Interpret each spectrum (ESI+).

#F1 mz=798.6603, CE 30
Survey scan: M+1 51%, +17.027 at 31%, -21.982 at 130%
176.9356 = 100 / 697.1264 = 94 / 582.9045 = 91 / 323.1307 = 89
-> Ion formula probably C50H88NO6+. A better scan would help confirm this. Much of the strong signal is not assigned to this ion. It comes off at 1152 s.

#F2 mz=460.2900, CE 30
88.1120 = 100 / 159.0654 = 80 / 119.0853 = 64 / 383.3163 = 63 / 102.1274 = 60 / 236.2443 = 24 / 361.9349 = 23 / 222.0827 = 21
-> By mass alone: 119.0853 C9H11+, 102.1274 C6H16N+, 88.1120 C5H14N+. Formula: undetermined. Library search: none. The spectrum may be mixed. It comes off at 1152 s.

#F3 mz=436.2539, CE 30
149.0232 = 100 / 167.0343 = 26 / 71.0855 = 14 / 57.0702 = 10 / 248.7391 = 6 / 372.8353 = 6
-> By mass alone: 71.0855 C5H11+, 57.0702 C4H9+. Formula: undetermined. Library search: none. The spectrum may be mixed. It comes off at 1152 s.

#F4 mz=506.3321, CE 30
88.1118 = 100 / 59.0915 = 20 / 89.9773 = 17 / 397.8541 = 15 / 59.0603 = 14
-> By mass alone: 88.1118 C5H14N+, 59.0603 C2H7N2+. Formula: undetermined. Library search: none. The spectrum may be mixed. It comes off at 1152 s.

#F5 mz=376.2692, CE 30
88.1119 = 100 = C5H14N+ / 59.0602 = 38 / 223.2229 = 25 / 87.1042 = 22 / 72.9697 = 22 / 136.0540 = 22
-> Ion formula probably C19H38NO6+. A better scan would help confirm this. The spectrum may be mixed. It comes off at 1153 s.

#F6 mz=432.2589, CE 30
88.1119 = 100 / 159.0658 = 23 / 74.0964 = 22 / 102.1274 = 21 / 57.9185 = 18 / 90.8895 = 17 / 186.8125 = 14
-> By mass alone: 102.1274 C6H16N+, 88.1119 C5H14N+, 74.0964 C4H12N+. Formula: undetermined. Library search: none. The spectrum may be mixed. It comes off at 1153 s.

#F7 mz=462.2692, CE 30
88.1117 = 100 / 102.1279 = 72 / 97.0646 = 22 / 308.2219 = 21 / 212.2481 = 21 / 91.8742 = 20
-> Formula candidates: C22H40NO9+ (75% of fragment height). Under C22H40NO9+: main product ions: 308.2219 C18H30NO3+, 97.0646 C6H9O+. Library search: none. The spectrum may be mixed. It comes off at 1153 s.

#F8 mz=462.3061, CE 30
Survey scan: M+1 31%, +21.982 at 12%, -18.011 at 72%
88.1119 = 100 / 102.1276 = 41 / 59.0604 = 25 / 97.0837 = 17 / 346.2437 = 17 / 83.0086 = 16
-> By mass alone: 102.1276 C6H16N+, 88.1119 C5H14N+, 59.0604 C2H7N2+. Formula: undetermined. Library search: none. It comes off at 1154 s.

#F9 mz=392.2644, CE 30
149.0232 = 100 = C8H5O3+ / 150.0264 = 43 / 71.0854 = 14 = C5H11+ / 167.0338 = 12 = C8H7O4+ / 88.1118 = 11 = C5H14N+ / 57.0699 = 11 = C4H9+ / 168.0373 = 6 / 202.7683 = 3 / 286.8961 = 3 / 99.0434 = 3
-> Ion formula probably C19H38NO7+. This ion alone may not settle the call. The spectrum may be mixed. It comes off at 1154 s.

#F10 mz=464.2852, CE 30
74.0962 = 100 = C4H12N+ / 88.1117 = 30 = C5H14N+ / 102.1274 = 19 = C6H16N+ / 59.0602 = 15 / 414.0297 = 14 / 94.0276 = 12
-> Ion formula probably C22H42NO9+. This ion alone may not settle the call. The spectrum may be mixed. It comes off at 1154 s.

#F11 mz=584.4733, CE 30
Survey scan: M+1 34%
133.0854 = 100 = C6H13O3+ / 89.0592 = 94 = C4H9O2+ / 88.1117 = 34 / 177.1127 = 30 = C8H17O4+ / 250.3046 = 19
-> Ion formula probably C30H66NO9+. It comes off at 1154 s.

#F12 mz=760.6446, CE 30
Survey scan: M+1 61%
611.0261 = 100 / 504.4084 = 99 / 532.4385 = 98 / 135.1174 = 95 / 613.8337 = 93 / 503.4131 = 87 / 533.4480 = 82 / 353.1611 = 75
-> Ion formula probably C47H86NO6+. A better scan would help confirm this. It comes off at 1154 s.

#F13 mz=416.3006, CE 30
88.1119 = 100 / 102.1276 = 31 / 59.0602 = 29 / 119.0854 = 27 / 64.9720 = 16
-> By mass alone: 119.0854 C9H11+, 102.1276 C6H16N+, 88.1119 C5H14N+, 59.0602 C2H7N2+. Formula: undetermined. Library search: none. The spectrum may be mixed. It comes off at 1154 s.

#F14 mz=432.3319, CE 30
88.1120 = 100 / 59.0606 = 24 / 159.0650 = 18 = C7H11O4+ / 102.1277 = 18 / 214.1167 = 16 / 68.9299 = 16 / 190.1047 = 15 / 326.0950 = 14 / 235.7546 = 13
-> Ion formula probably C23H46NO6+. The call may need more than this one scan. The spectrum may be mixed. It comes off at 1154 s.

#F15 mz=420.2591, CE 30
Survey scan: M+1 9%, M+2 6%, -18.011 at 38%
88.1119 = 100 / 59.0603 = 54 / 74.0962 = 44 / 102.1276 = 40 / 99.0440 = 25 = C5H7O2+ / 97.0646 = 24 = C6H9O+ / 60.0807 = 21 / 113.0593 = 18 = C6H9O2+ / 123.0798 = 16 = C8H11O+ / 115.0754 = 14 = C6H11O2+
-> Ion formula probably C20H38NO8+. It comes off at 1155 s.

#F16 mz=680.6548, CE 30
250.2523 = 100 = C17H32N+ / 88.1121 = 69 = C5H14N+ / 495.2708 = 67 / 519.9844 = 40 / 244.2865 = 37
-> Tentatively the lipid Cer 43:1;O3 (C43H85NO4, [M+H]+). The spectrum may be mixed. It comes off at 1155 s.

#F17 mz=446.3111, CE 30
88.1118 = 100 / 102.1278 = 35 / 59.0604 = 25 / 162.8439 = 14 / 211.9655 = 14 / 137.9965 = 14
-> By mass alone: 102.1278 C6H16N+, 88.1118 C5H14N+, 59.0604 C2H7N2+. Formula: undetermined. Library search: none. The spectrum may be mixed. It comes off at 1155 s.

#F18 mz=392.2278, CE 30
149.0232 = 100 = C8H5O3+ / 150.0265 = 46 / 167.0338 = 15 = C8H7O4+ / 71.0854 = 15 = C5H11+ / 57.0697 = 14 = C4H9+ / 88.1118 = 13 = C5H14N+ / 168.0365 = 5 / 58.0734 = 3 / 72.0888 = 3 / 264.1352 = 3
-> Ion formula probably C18H34NO8+. This ion alone may not settle the call. The spectrum may be mixed. It comes off at 1155 s.

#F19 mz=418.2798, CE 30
88.1119 = 100 = C5H14N+ / 74.0964 = 32 = C4H12N+ / 102.1274 = 26 = C6H16N+ / 67.9262 = 22 / 59.0396 = 21
-> Ion formula probably C21H40NO7+. The spectrum may be mixed. It comes off at 1155 s.

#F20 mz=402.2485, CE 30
88.1119 = 100 = C5H14N+ / 102.1276 = 49 = C6H16N+ / 59.0604 = 23 / 349.7463 = 22
-> Ion formula probably C20H36NO7+. This ion alone may not settle the call. The spectrum may be mixed. It comes off at 1155 s.

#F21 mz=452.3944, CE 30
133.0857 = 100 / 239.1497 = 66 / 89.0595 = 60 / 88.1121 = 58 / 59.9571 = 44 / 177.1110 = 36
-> Ion formula probably C24H54NO6+. Class: Organooxygen compounds. The spectrum may be mixed. It comes off at 1155 s.

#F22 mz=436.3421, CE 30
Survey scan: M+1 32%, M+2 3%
149.0231 = 100 = C8H5O3+ / 167.0337 = 21 = C8H7O4+ / 71.0854 = 16 = C5H11+ / 57.0697 = 9 = C4H9+ / 74.0963 = 6 / 88.1119 = 6 / 59.0603 = 3 / 113.1322 = 3 / 99.0444 = 3 / 102.1273 = 2
-> Ion C26H46NO4+, likely [M+NH4]+ of C26H42O4; structure open. Class: Benzene and substituted derivatives. It comes off at 1156 s.
Structure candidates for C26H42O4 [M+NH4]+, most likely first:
  Dinonyl phthalate, CCCCCCCCCOC(=O)c1ccccc1C(=O)OCCCCCCCCC 11%
  Octyl decyl phthalate, CCCCCCCCCCOC(=O)c1ccccc1C(=O)OCCCCCCCC 5%
  1-O-heptyl 2-O-undecyl benzene-1,2-dicarboxylate, CCCCCCCCCCCOC(=O)c1ccccc1C(=O)OCCCCCCC 4%
  bis(2-ethylheptyl) benzene-1,2-dicarboxylate, CCCCCC(CC)COC(=O)c1ccccc1C(=O)OCC(CC)CCCCC 3%
  not listed 77%

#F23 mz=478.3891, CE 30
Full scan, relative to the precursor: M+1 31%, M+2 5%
88.1119 = 100 = C5H14N+ / 59.0603 = 3
-> Ion formula probably C29H52NO4+. It comes off at 1156 s.

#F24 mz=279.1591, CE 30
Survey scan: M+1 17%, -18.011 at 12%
149.0231 = 100 = C8H5O3+ loss of C8H18O / 57.0698 = 7 = C4H9+ / 240.9809 = 4
-> [M+H]+ of C16H22O4; a weak lead is Dibutyl phthalate, CCCCOC(=O)c1ccccc1C(=O)OCCCC or something close to it. Class: Benzene and substituted derivatives. It comes off at 1156 s.
Structure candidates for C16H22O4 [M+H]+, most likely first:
  Dibutyl phthalate, CCCCOC(=O)c1ccccc1C(=O)OCCCC 32%
  Diisobutyl phthalate, CC(C)COC(=O)c1ccccc1C(=O)OCC(C)C 9%
  Octyl hydrogen phthalate, CCCCCCCCOC(=O)c1ccccc1C(=O)O 7%
  not listed 52%

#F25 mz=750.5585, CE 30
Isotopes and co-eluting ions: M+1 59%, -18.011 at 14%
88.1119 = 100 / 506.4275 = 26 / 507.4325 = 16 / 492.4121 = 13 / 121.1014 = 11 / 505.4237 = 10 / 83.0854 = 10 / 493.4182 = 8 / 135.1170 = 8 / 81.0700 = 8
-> By mass alone: 135.1170 C10H15+, 121.1014 C9H13+, 88.1119 C5H14N+, 83.0854 C6H11+, 81.0700 C6H9+. Formula: undetermined. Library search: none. It comes off at 1156 s.

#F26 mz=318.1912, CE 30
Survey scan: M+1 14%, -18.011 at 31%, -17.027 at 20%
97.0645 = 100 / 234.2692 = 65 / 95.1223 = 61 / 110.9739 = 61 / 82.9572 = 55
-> Ion formula probably C15H28NO6+. A better scan would help confirm this. Much of the strong signal is not assigned to this ion. It comes off at 1157 s.

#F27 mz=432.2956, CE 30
88.1120 = 100 = C5H14N+ / 102.1274 = 16 = C6H16N+ / 355.2898 = 14 / 119.0852 = 14 = C9H11+ / 428.3181 = 13 / 159.0662 = 12 / 56.0220 = 12
-> Ion formula probably C22H42NO7+. The spectrum may be mixed. It comes off at 1157 s.
Structure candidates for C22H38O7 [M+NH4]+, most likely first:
  Ascorbyl palmitate, CCCCCCCCCCCCCCCC(=O)OCC(O)C1OC(=O)C(O)=C1O 14%
  not listed 86%

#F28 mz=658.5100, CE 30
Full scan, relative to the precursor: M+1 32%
133.0859 = 100 = C6H13O3+ / 89.0598 = 83 = C4H9O2+ / 177.1123 = 30 = C8H17O4+ / 88.1120 = 13 / 254.0580 = 11 / 86.0511 = 11
-> Ion C33H72NO11+, likely [M+NH4]+ of C33H68O11; structure open. Class: Organooxygen compounds. It comes off at 1157 s.
Structure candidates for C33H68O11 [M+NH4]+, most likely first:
  C13-Alcohol-10-ethoxylate, CCCCCCCCCCCCCOCCOCCOCCOCCOCCOCCOCCOCCOCCOCCO 23%
  CCCCCCCCCCCC(C)OCCOCCOCCOCCOCCOCCOCCOCCOCCOCCO 20%
  CC(C)CCCCCCCCCCOCCOCCOCCOCCOCCOCCOCCOCCOCCOCCO 5%
  not listed 52%

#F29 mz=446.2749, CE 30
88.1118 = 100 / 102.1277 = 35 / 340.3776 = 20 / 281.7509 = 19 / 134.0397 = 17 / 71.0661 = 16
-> By mass alone: 102.1277 C6H16N+, 88.1118 C5H14N+. Formula: undetermined. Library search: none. The spectrum may be mixed. It comes off at 1157 s.

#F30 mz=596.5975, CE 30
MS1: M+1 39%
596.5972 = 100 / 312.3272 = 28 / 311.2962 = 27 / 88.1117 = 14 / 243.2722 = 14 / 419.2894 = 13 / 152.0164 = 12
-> Ion formula probably C38H78NO3+. A better scan would help confirm this. It comes off at 1157 s.

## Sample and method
Sample origin: Caenorhabditis elegans
Acquired on: Thermo Orbitrap ID-X Tribrid
Study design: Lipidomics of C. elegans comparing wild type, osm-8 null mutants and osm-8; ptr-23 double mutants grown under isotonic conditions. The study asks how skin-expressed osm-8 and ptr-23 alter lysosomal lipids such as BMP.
Genotype: osm-8(dr170) mutant
Material: whole worms (day 1 adults)
Medium: NGM plates with OP50, 51 mM NaCl
Time: day 1 adult
Method: positive mode lipidomics, C18
Project: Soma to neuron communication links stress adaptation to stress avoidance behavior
